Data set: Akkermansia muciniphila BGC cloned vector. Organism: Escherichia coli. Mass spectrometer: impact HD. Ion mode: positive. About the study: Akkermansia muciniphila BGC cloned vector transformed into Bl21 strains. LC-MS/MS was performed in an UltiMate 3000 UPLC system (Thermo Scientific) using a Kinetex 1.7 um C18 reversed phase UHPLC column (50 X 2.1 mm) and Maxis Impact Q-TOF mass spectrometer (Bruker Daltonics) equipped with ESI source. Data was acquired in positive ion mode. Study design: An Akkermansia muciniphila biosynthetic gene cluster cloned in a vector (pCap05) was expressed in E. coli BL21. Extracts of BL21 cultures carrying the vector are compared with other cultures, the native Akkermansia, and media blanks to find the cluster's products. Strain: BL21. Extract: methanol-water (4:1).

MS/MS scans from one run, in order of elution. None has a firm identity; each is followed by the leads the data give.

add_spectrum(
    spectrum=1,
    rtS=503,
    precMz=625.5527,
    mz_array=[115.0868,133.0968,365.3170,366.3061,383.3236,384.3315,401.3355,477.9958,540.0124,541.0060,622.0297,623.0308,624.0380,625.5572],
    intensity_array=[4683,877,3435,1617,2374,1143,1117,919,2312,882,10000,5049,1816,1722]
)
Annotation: Ion formula C37H73N2O5+; adduct and structure open. Some main peaks are unassigned, so the spectrum may be mixed.

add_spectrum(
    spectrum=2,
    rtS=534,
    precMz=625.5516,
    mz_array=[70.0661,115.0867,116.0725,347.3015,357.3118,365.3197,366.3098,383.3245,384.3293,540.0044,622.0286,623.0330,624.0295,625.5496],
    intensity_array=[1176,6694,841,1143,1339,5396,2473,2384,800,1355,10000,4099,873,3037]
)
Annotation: Fragment formulas: 357.3118 C20H41N2O3+, 115.0867 C5H11N2O+. Ion formula C37H73N2O5+; adduct and structure open.

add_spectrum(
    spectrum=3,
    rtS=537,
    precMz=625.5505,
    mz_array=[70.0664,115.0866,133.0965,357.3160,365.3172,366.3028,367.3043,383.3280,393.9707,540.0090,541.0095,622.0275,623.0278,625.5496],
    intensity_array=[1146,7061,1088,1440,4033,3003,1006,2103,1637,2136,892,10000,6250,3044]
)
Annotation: Ion formula C37H73N2O5+; adduct and structure open. Some main peaks are unassigned, so the spectrum may be mixed.

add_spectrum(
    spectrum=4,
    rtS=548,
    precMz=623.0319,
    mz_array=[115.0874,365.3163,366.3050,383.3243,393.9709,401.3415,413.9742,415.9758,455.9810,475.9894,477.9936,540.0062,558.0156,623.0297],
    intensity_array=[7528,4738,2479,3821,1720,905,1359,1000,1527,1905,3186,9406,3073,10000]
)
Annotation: Low-mass fragments fit 115.0874 C5H11N2O+. No confident formula. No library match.

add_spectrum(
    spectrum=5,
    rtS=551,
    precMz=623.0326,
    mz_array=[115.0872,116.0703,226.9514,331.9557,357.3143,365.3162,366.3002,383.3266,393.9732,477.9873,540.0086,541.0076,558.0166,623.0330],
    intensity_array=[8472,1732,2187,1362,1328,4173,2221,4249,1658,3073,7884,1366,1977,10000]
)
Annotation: Low-mass fragments fit 116.0703 C5H10NO2+, 115.0872 C5H11N2O+. No confident formula. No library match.

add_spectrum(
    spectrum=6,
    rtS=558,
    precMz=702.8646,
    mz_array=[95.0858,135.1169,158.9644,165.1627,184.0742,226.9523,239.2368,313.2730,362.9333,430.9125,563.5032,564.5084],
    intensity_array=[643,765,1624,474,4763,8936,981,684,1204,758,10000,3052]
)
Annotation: Low-mass fragments fit 135.1169 C10H15+, 95.0858 C7H11+. No confident formula. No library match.
